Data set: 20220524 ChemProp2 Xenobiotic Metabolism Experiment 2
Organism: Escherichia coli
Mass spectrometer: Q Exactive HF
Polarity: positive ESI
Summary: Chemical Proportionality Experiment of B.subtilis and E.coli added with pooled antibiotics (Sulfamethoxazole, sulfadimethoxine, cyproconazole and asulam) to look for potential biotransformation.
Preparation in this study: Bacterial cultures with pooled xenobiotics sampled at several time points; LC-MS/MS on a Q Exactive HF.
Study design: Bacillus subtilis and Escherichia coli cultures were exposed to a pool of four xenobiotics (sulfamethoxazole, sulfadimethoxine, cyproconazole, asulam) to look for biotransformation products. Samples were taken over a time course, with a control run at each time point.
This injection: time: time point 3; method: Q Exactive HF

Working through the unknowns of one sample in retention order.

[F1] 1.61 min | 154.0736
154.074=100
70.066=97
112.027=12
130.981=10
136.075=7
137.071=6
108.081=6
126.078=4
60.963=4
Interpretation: Neutral losses: C3H6 to 112.027. Low-mass fragments fit 137.071 C7H9N2O+, 108.081 C7H10N+.

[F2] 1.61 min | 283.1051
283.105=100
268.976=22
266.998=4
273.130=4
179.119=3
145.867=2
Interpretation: Ion formula C14H16N2NaO3+; adduct and structure open. This ion alone may not settle the call.

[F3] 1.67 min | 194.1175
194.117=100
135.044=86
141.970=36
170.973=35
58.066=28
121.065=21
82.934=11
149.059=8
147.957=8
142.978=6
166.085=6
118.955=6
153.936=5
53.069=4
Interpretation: Ion formula C11H16NO2+; adduct and structure open. This scan alone may not settle the call. Estimated probability 0.98.
Fragment ions: 58.066 C3H8N+ loss of C8H8O2 | 121.065 C8H9O+ loss of C3H7NO | 135.044 C8H7O2+ loss of C3H9N | 149.059 C9H9O2+ loss of C2H7N | 194.117 C11H16NO2+ (precursor)

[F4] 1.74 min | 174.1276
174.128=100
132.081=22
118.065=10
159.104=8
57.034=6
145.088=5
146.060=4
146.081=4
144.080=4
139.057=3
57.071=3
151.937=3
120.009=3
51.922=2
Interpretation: Likely 2,2,4-Trimethyl-1,2-dihydroquinoline, CC1=CC(C)(C)Nc2ccccc21 (C12H15N, [M+H]+). Estimated probability 0.76.
Fragment ions: 57.071 C4H9+ loss of C8H7N | 118.065 C8H8N+ loss of C4H8 | 132.081 C9H10N+ loss of C3H6 | 144.080 C10H10N+ loss of C2H6 | 145.088 C10H11N+• | 159.104 C11H13N+• | 174.128 C12H16N+ (precursor)
Possible structures for C12H15N [M+H]+ (probability): 2,2,4-Trimethyl-1,2-dihydroquinoline, CC1=CC(C)(C)Nc2ccccc21: 76% | other: 24%

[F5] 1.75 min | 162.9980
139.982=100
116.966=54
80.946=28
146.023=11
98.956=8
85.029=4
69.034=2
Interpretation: Likely inorganic or metal-containing ion. Estimated probability 0.80.

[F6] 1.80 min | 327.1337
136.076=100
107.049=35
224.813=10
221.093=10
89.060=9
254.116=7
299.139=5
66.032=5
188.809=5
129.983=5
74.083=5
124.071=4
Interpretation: Likely O=C1NC(Cc2ccc(O)cc2)C(=O)NC1Cc1ccc(O)cc1 or a close isomer (C18H18N2O4, [M+H]+). Class: Carboxylic acids and derivatives. Estimated probability 0.76.
Fragment ions: 107.049 C7H7O+ | 136.076 C8H10NO+ loss of C10H9NO3 | 221.093 C11H13N2O3+ loss of C7H6O | 299.139 C17H19N2O3+ loss of CO
Possible structures for C18H18N2O4 [M+H]+ (probability): O=C1NC(Cc2ccc(O)cc2)C(=O)NC1Cc1ccc(O)cc1: 76% | other: 24%

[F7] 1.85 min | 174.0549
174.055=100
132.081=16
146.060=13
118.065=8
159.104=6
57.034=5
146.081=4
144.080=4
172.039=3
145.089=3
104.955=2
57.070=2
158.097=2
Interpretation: Ion formula probably C10H8NO2+.

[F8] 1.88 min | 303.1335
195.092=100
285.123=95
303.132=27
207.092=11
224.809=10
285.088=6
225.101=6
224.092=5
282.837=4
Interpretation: [M+H]+ of C16H18N2O4; best candidate, uncertain: Aspergillspin B, OCC(O)C(O)CC(O)c1nccc2c1[nH]c1ccccc12. Estimated probability 0.54.
Fragment ions: 195.092 C13H11N2+ loss of C3H8O4 | 207.092 C14H11N2+ loss of C2H8O4 | 224.092 C11H14NO4+ loss of C5H5N | 285.123 C16H17N2O3+ loss of H2O | 303.132 C16H19N2O4+ (precursor)
Possible structures for C16H18N2O4 [M+H]+ (probability): Aspergillspin B, OCC(O)C(O)CC(O)c1nccc2c1[nH]c1ccccc12: 54% | other: 46%

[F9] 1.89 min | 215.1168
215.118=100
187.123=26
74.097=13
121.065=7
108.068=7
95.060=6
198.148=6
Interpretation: Likely formula C13H14N2O ([M+H]+, ion C13H15N2O+). Estimated probability 0.83.
Fragment ions: 95.060 C5H7N2+ loss of C8H8O | 108.068 C6H8N2+• | 121.065 C8H9O+ loss of C5H6N2 | 187.123 C12H15N2+ loss of CO | 215.118 C13H15N2O+ (precursor)

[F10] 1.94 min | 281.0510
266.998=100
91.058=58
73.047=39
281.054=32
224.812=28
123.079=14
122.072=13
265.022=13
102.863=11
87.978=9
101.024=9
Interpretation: Likely siloxane background ion. Estimated probability 0.95.

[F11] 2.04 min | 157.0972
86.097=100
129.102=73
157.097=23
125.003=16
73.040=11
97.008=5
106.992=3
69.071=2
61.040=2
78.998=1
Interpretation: Likely formula C7H12N2O2 ([M+H]+, ion C7H13N2O2+). Estimated probability 0.73.
Fragment ions: 73.040 C2H5N2O+ loss of C5H8O | 86.097 C5H12N+ loss of C2HNO2 | 129.102 C6H13N2O+ loss of CO | 157.097 C7H13N2O2+ (precursor)
Possible structures (probability): 5-isobutylhydantoin, CC(C)CC1NC(=O)NC1=O as [M+H]+: 14% | 5-butan-2-ylimidazolidine-2,4-dione, CCC(C)C1NC(=O)NC1=O as [M+H]+: 5% | CC(C)CC(NC(N)=O)C(=O)O as [M+H-H2O]+: 4% | other: 77%

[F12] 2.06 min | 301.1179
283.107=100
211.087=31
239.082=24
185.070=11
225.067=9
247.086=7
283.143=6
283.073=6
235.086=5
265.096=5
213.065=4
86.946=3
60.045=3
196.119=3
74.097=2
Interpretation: [M+H]+ of C16H16N2O4; best candidate, uncertain: 3,4,5-trihydroxy-1-(9H-pyrido[3,4-b]indol-1-yl)pentan-1-one, O=C(CC(O)C(O)CO)c1nccc2c1[nH]c1ccccc12. Class: Harmala alkaloids. Estimated probability 0.63.
Fragment ions: 185.070 C11H9N2O+ loss of C5H8O3 | 211.087 C13H11N2O+ loss of C3H6O3 | 225.067 C13H9N2O2+ loss of C3H8O2 | 239.082 C14H11N2O2+ loss of C2H6O2 | 247.086 C16H11N2O+ loss of 3 H2O | 265.096 C16H13N2O2+ loss of 2 H2O | 283.107 C16H15N2O3+ loss of H2O
Possible structures for C16H16N2O4 [M+H]+ (probability): 3,4,5-trihydroxy-1-(9H-pyrido[3,4-b]indol-1-yl)pentan-1-one, O=C(CC(O)C(O)CO)c1nccc2c1[nH]c1ccccc12: 63% | 3,4,5-trihydroxy-2-(9H-pyrido[3,4-b]indol-1-yl)pentanal, O=CC(c1nccc2c1[nH]c1ccccc12)C(O)C(O)CO: 3% | other: 34%

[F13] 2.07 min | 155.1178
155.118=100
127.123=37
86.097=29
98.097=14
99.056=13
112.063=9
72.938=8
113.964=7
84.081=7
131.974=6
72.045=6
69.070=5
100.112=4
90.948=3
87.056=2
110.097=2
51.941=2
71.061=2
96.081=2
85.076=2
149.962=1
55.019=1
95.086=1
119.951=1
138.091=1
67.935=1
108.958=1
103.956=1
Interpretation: Likely formula C8H14N2O ([M+H]+, ion C8H15N2O+). Estimated probability 0.75.
Fragment ions: 69.070 C5H9+ loss of C3H6N2O | 71.061 C3H7N2+ loss of C5H8O | 72.045 C3H6NO+ loss of C5H9N | 84.081 C5H10N+ loss of C3H5NO | 85.076 C4H9N2+ loss of C4H6O | 86.097 C5H12N+ loss of C3H3NO | 87.056 C3H7N2O+ loss of C5H8 | 96.081 C6H10N+ loss of C2H5NO | 98.097 C6H12N+ loss of C2H3NO | 99.056 C4H7N2O+ loss of C4H8 | 100.112 C6H14N+ loss of C2HNO | 110.097 C7H12N+ loss of CH3NO | 127.123 C7H15N2+ loss of CO | 155.118 C8H15N2O+ (precursor)

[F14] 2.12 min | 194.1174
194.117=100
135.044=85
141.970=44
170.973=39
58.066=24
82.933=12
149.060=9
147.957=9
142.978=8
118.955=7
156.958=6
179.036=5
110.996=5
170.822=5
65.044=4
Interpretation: Ion formula C11H16NO2+; adduct and structure open. This scan alone may not settle the call. Estimated probability 0.98.
Fragment ions: 58.066 C3H8N+ loss of C8H8O2 | 135.044 C8H7O2+ loss of C3H9N | 149.060 C9H9O2+ loss of C2H7N | 194.117 C11H16NO2+ (precursor)

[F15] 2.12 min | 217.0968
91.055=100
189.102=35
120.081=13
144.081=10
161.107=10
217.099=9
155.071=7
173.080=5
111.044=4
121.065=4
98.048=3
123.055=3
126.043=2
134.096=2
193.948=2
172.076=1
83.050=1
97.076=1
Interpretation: [M+H]+ of C12H12N2O2; best candidate, uncertain: Cyclo-(dehydroAla-Phe), C=C1NC(=O)C(Cc2ccccc2)NC1=O. Estimated probability 0.62.
Fragment ions: 91.055 C7H7+ loss of C5H6N2O2 | 111.044 C6H7O2+ loss of C6H6N2 | 120.081 C8H10N+ loss of C4H3NO2 | 144.081 C10H10N+ loss of C2H3NO2 | 161.107 C10H13N2+ loss of C2O2 | 189.102 C11H13N2O+ loss of CO | 217.099 C12H13N2O2+ (precursor)
Possible structures for C12H12N2O2 [M+H]+ (probability): Cyclo-(dehydroAla-Phe), C=C1NC(=O)C(Cc2ccccc2)NC1=O: 62% | other: 38%

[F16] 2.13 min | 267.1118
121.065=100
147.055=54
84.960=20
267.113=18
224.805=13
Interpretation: Likely formula C16H14N2O2 ([M+H]+, ion C16H15N2O2+). This scan alone may not settle the call. Estimated probability 0.74.
Fragment ions: 121.065 C8H9O+ loss of C8H6N2O | 147.055 C8H7N2O+ loss of C8H8O | 267.113 C16H15N2O2+ (precursor)
Possible structures for C16H14N2O2 [M+H]+ (probability): O=c1c2ccccc2ncn1CCc1ccc(O)cc1 (in silico): 10% | 3-[2-(4-hydroxyphenyl)ethylimino]-1H-indol-2-one, O=C1Nc2ccccc2C1=NCCc1ccc(O)cc1: 4% | 4-(2-quinazolin-4-yloxyethyl)phenol, Oc1ccc(CCOc2ncnc3ccccc23)cc1: 3% | other: 83%

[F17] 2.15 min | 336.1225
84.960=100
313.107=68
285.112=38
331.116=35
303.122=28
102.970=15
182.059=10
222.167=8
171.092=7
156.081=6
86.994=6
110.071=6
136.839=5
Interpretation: Reads as calcium adduct ion (CaC14H22N3O4+). Estimated probability 0.66.

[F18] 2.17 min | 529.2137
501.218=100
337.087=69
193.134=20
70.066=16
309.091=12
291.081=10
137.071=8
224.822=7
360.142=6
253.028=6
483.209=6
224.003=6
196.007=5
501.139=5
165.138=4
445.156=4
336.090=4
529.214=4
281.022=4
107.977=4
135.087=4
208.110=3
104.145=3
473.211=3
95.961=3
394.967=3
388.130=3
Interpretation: Neutral losses: CO to 501.218. Low-mass fragments fit 137.071 C7H9N2O+, 70.066 C4H8N+.

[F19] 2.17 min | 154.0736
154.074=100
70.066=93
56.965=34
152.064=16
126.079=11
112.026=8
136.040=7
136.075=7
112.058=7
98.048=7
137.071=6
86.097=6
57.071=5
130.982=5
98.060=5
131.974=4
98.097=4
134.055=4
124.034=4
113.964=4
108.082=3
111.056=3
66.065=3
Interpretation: Neutral losses: CO to 126.079. Low-mass fragments fit 137.071 C7H9N2O+, 98.060 C5H8NO+.
